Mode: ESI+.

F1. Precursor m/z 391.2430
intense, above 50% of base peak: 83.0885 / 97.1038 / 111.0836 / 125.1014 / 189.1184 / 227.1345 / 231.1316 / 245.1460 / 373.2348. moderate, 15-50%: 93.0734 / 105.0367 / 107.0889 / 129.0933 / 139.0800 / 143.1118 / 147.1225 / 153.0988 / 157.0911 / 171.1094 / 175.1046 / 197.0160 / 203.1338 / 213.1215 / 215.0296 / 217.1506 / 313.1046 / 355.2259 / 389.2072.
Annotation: Best ion formula, uncertain: C21H36NaO5+. Another ion of the same compound would help confirm this. Much of the strong signal is not assigned to this ion. RT 4.4 min.

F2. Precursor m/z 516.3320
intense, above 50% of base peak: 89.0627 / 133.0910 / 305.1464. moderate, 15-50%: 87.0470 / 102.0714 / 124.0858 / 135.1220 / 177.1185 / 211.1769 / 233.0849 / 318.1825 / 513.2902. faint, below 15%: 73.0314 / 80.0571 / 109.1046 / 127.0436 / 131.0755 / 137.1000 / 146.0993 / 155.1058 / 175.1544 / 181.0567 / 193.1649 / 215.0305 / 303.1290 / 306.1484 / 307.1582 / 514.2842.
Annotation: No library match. Formula: undetermined. RT 3.9 min.

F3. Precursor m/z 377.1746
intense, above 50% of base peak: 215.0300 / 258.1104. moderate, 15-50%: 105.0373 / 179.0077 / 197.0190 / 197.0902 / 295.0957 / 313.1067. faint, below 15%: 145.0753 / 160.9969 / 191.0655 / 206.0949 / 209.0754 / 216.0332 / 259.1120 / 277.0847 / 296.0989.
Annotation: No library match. Candidate ion formulas, none certain: C16H29N2O6S+ (score 0.13, explains 91%). RT 4.6 min.

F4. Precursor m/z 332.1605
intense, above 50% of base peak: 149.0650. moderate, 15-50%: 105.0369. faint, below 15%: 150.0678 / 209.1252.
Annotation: Best ion formula, uncertain: C16H27ClNO4+. This scan alone may not settle the call. Much of the strong signal is not assigned to this ion. RT 4.3 min.

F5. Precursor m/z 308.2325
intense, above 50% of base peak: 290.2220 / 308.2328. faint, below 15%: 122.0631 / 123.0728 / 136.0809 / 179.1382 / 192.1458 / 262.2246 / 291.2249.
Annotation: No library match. Candidate ion formulas, none certain: C17H30N3O2+ (score 0.50, explains 23%). The first would be C17H29N3O2 as [M+H]+. Losses from the precursor: H2O to 290.2220, CH2O2 to 262.2246. RT 4.2 min.

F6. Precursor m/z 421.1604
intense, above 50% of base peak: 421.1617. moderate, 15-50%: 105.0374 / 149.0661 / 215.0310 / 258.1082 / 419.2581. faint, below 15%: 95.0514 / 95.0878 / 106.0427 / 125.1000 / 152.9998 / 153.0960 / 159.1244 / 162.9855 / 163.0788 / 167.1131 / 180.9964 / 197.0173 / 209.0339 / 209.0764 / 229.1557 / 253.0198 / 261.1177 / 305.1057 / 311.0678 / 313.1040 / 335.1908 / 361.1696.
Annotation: Best ion formula, uncertain: C23H26NaO6+. Another ion of the same compound would help confirm this. RT 4.5 min.

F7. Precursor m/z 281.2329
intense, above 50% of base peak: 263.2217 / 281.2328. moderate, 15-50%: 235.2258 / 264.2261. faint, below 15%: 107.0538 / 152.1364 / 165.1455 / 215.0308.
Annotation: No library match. Candidate ion formulas, none certain: C15H29N4O+ (score 0.23, explains 21%). Losses from the precursor: H2O to 263.2217, CH2O2 to 235.2258. RT 4.1 min.

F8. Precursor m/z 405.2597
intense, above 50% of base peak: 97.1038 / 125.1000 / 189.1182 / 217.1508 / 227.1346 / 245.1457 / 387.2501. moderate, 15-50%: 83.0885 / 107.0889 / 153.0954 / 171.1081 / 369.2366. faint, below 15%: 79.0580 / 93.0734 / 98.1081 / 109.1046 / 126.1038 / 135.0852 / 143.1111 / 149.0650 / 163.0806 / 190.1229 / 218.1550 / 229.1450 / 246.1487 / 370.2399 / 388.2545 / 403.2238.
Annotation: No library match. Formula: undetermined. Losses from the precursor: H2O to 387.2501, 2 H2O to 369.2366. RT 4.7 min.

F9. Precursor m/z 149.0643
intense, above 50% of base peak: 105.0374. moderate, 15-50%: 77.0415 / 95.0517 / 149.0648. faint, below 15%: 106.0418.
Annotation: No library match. Candidate ion formulas, none certain: C6H13O2S+ (score 0.19, explains 63%). RT 4.8 min.

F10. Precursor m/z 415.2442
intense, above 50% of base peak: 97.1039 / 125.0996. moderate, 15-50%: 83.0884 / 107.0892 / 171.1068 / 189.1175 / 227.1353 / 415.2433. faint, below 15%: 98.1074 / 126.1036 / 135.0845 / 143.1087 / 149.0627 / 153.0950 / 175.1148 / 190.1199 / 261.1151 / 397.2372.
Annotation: Best ion formula, uncertain: C23H36NaO5+. Another ion of the same compound would help confirm this. Much of the strong signal is not assigned to this ion. RT 4.9 min.

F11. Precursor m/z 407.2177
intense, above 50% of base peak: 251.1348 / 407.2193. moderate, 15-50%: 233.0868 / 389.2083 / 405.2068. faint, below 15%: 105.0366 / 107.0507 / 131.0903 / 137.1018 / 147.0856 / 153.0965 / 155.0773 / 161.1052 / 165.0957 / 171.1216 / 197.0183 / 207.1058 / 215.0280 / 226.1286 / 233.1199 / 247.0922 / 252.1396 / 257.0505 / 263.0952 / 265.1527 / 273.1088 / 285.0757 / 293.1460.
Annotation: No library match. Formula: undetermined. Losses from the precursor: H2O to 389.2083. RT 4.2 min.

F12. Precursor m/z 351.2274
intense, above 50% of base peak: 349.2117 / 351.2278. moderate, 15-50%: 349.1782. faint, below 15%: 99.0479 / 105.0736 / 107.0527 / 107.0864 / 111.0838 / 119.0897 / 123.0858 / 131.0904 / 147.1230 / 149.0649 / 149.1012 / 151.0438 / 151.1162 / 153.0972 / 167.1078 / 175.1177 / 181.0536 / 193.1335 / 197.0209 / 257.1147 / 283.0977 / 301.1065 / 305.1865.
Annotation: Best ion formula, uncertain: C19H31N2O4+. Another ion of the same compound would help confirm this. RT 4.1 min.

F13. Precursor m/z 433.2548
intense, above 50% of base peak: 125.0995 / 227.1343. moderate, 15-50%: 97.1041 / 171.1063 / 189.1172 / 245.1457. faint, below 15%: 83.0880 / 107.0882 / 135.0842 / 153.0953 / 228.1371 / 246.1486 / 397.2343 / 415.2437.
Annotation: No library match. Formula: undetermined. Losses from the precursor: H2O to 415.2437, 2 H2O to 397.2343. RT 4.9 min.

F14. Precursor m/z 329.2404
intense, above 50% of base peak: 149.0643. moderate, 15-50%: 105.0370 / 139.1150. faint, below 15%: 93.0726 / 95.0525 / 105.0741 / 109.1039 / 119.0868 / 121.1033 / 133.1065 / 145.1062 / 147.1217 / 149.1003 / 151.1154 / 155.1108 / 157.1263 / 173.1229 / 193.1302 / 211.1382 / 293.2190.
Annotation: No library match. Formula: undetermined. Losses from the precursor: 2 H2O to 293.2190. Low-mass fragments fit 121.1033 C9H13+. RT 5.0 min.

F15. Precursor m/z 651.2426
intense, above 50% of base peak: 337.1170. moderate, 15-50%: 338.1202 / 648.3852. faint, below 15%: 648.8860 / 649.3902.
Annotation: Best ion formula, uncertain: C34H36N4NaO8+. (p = 0.64). RT 4.1 min.

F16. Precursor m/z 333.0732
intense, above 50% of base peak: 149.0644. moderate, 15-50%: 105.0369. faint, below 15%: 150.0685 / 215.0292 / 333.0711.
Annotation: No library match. Candidate ion formulas, none certain: C16H17N2O2S2+ (score 0.18, explains 93%). RT 3.9 min.

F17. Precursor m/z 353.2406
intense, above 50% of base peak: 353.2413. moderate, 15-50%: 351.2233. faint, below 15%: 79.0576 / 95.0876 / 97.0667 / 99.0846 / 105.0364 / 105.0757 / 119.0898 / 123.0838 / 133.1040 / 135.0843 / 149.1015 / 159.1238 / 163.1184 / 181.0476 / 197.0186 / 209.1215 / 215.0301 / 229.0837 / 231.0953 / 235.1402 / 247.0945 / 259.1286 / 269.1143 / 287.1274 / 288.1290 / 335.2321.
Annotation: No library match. Formula: undetermined. Low-mass fragments fit 97.0667 C6H9O+, 95.0876 C7H11+. RT 4.7 min.

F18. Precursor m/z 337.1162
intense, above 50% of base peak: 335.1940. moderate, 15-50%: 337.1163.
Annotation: Best ion formula, uncertain: C16H23ClNaO4+. Another ion of the same compound would help confirm this. Much of the strong signal is not assigned to this ion. RT 4.3 min.

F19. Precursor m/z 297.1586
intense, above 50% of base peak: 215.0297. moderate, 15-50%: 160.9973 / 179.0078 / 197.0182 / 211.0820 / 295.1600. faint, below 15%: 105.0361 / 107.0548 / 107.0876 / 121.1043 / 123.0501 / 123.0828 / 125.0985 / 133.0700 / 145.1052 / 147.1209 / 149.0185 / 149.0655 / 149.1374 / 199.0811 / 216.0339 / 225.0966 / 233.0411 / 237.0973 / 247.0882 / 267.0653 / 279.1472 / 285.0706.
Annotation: Best ion formula, uncertain: C18H21N2O2+. This scan alone may not settle the call. Much of the strong signal is not assigned to this ion. RT 3.9 min.

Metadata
Source: Homo sapiens
Acquired on: maXis
Preparation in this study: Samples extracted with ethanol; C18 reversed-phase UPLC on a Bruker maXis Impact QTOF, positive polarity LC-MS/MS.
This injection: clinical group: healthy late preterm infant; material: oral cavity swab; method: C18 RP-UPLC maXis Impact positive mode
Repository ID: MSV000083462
